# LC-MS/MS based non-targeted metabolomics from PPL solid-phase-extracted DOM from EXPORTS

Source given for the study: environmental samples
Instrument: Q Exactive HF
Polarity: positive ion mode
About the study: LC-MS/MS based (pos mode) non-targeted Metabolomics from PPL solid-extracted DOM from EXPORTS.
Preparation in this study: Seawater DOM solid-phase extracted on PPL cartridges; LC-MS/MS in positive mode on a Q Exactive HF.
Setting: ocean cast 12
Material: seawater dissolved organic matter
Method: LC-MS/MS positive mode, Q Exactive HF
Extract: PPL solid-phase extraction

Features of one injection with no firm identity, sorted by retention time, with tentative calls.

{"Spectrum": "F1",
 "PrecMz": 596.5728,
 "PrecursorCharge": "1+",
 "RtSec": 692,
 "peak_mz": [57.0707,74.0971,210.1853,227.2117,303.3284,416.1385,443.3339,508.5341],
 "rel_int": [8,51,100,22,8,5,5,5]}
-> Low-mass fragments fit 74.0971 C4H12N+. Formula candidates: C36H74N3O3+, score 0.12. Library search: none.

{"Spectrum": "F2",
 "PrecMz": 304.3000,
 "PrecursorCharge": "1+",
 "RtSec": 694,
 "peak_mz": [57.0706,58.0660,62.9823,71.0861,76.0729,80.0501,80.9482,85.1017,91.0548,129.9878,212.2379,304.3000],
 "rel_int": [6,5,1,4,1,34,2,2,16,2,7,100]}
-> [M]+ of C21H38N; probably Benzododecinium, CCCCCCCCCCCC[N+](C)(C)Cc1ccccc1 or a near isomer. Confidence 0.71.
Fragment ions: 57.0706 C4H9+ | 58.0660 C3H8N+ | 71.0861 C5H11+ | 80.0501 C5H6N+ | 85.1017 C6H13+ | 91.0548 C7H7+ | 212.2379 C14H30N+ | 304.3000 C21H38N+ (precursor)
Chance of each structure for C21H38N [M]+: 71% Benzododecinium, CCCCCCCCCCCC[N+](C)(C)Cc1ccccc1 | 6% Cetylpyridinium, CCCCCCCCCCCCCCCC[n+]1ccccc1 | 23% not listed

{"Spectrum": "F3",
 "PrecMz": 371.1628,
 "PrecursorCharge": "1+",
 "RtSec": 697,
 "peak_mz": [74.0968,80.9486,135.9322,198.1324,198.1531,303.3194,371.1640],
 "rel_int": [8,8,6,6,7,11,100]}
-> Likely siloxane background ion. A better scan would help confirm this. Confidence 0.93.

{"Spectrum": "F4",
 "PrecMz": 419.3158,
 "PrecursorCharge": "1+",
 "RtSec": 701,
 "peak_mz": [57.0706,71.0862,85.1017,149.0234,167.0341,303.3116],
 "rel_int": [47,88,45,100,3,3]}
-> Ion C26H43O4+, likely [M+H]+ of C26H42O4; structure open. Confidence 0.98.
Fragment ions: 57.0706 C4H9+ | 71.0862 C5H11+ | 85.1017 C6H13+ | 149.0234 C8H5O3+
Chance of each structure for C26H42O4 [M+H]+: 30% Diisononyl phthalate, CC(C)CCCCCCOC(=O)c1ccccc1C(=O)OCCCCCCC(C)C | 5% Bis(3,5,5-trimethylhexyl) phthalate, CC(CCOC(=O)c1ccccc1C(=O)OCCC(C)CC(C)(C)C)CC(C)(C)C | 3% bis(2,4-dimethylheptyl) benzene-1,2-dicarboxylate, CCCC(C)CC(C)COC(=O)c1ccccc1C(=O)OCC(C)CC(C)CCC | 62% not listed

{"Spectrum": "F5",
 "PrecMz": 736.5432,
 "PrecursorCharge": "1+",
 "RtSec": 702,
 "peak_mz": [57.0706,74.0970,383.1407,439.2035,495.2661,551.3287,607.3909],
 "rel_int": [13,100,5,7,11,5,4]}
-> Low-mass fragments fit 74.0970 C4H12N+, 57.0706 C4H9+. Formula: undetermined. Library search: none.

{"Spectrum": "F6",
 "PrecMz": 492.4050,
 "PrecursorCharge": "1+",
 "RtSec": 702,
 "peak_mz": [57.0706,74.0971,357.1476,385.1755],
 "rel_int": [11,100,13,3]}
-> Best ion formula, uncertain: C30H54NO4+. A better scan would help confirm this. Confidence 0.72.
Fragment ions: 57.0706 C4H9+

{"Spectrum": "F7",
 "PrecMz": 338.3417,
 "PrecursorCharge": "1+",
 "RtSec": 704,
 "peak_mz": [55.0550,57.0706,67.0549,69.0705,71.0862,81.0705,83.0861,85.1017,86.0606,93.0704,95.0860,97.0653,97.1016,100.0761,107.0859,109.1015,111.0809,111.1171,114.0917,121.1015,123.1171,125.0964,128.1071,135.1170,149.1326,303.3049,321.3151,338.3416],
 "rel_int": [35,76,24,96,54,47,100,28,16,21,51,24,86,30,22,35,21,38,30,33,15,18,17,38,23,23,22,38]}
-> Ion C22H44NO+, likely [M+H]+ of C22H43NO; structure open. Class: Fatty Acyls. Confidence 0.94.
Fragment ions: 55.0550 C4H7+ | 57.0706 C4H9+ | 67.0549 C5H7+ | 69.0705 C5H9+ | 71.0862 C5H11+ | 81.0705 C6H9+ | 83.0861 C6H11+ | 85.1017 C6H13+ | 86.0606 C4H8NO+ | 93.0704 C7H9+ | 95.0860 C7H11+ | 97.0653 C6H9O+ | 97.1016 C7H13+ | 100.0761 C5H10NO+ | 107.0859 C8H11+ | 109.1015 C8H13+ | 111.0809 C7H11O+ | 111.1171 C8H15+ | 114.0917 C6H12NO+ | 121.1015 C9H13+ | 123.1171 C9H15+ | 125.0964 C8H13O+ | 128.1071 C7H14NO+ | 135.1170 C10H15+ | 149.1326 C11H17+ | 303.3049 C22H39+ | 338.3416 C22H44NO+ (precursor)

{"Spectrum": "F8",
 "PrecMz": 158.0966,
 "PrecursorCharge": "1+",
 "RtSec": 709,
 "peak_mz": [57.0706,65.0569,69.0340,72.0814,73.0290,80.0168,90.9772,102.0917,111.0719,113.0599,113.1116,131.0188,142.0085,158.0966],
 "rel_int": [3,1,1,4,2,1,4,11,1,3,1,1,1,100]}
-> Best ion formula, uncertain: C11H12N+. Possibly formed in the source.

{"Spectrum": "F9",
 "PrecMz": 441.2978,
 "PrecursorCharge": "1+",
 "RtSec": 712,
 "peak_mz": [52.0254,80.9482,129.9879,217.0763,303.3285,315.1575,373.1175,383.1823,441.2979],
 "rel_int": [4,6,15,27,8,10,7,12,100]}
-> Best ion formula, uncertain: C26H42NaO4+. A better scan would help confirm this.

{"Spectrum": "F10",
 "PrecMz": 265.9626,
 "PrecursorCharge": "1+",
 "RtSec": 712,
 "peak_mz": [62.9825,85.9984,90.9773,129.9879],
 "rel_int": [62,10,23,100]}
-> Likely inorganic or metal-containing ion. Confidence 0.80.

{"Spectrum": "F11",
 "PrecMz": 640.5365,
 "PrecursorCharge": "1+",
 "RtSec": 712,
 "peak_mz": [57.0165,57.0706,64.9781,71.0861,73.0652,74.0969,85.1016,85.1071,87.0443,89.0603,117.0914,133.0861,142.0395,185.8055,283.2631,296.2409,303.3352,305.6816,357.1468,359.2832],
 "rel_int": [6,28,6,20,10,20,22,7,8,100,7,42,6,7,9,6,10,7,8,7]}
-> Tentatively CCCCCCCCCCCCCCCCCCOCCOCCOCCOCCOCCOCCOCCOCCO or a related isomer (C34H70O9, [M+NH4]+). Class: Organooxygen compounds. Confidence 0.59.
Fragment ions: 57.0706 C4H9+ | 71.0861 C5H11+ | 73.0652 C4H9O+ | 85.1016 C6H13+ | 87.0443 C4H7O2+ | 117.0914 C6H13O2+ | 283.2631 C18H35O2+
Chance of each structure for C34H70O9 [M+NH4]+: 59% CCCCCCCCCCCCCCCCCCOCCOCCOCCOCCOCCOCCOCCOCCO | 41% not listed

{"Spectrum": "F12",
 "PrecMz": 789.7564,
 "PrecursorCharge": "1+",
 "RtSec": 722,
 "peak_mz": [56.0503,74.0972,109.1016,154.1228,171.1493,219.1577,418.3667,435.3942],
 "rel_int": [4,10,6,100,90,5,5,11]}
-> Low-mass fragments fit 154.1228 C9H16NO+, 109.1016 C8H13+, 74.0972 C4H12N+. Formula: undetermined. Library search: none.

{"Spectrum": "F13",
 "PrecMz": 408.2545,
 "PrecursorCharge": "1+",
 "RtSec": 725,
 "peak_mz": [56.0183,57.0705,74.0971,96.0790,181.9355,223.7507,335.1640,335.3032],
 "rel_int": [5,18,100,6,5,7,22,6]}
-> Low-mass fragments fit 74.0971 C4H12N+, 57.0705 C4H9+. Formula candidates: C26H34NO3+, score 0.17. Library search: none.

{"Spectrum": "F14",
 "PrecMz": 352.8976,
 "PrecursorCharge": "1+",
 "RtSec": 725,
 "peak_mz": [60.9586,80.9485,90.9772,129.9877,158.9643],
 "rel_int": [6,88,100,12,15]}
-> Likely inorganic or metal-containing ion. Confidence 0.80.

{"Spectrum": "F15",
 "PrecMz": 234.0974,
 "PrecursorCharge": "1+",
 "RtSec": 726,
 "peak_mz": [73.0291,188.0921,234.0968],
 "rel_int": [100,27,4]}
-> Ion C9H16NO6+, likely [M+H]+ of C9H15NO6; structure open. Confidence 0.79.
Fragment ions: 73.0291 C3H5O2+ | 188.0921 C8H14NO4+ | 234.0968 C9H16NO6+ (precursor)
Chance of each structure for C9H15NO6 [M+H]+: 10% COC(=O)C(O)CC(CC1OCCO1)=NO | 90% not listed

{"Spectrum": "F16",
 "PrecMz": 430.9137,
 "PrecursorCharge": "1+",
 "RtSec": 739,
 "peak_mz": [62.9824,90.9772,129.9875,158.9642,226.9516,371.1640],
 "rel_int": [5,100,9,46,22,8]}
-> Reads as salt cluster ion (C6H6O12Na7+). Confidence 0.84.

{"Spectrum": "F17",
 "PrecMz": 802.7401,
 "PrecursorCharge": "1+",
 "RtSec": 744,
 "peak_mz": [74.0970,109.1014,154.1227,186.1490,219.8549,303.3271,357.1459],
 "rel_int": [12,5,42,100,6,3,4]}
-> Low-mass fragments fit 154.1227 C9H16NO+, 74.0970 C4H12N+. Formula: undetermined. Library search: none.

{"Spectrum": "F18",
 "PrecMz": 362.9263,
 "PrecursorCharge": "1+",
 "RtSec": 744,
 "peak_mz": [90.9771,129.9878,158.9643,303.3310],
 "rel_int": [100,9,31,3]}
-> Reads as salt cluster ion (C5H5O10Na6+). Confidence 0.94.

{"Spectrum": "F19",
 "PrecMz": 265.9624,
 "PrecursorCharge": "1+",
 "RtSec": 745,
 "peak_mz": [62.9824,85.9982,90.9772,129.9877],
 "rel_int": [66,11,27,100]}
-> Likely inorganic or metal-containing ion. Confidence 0.80.
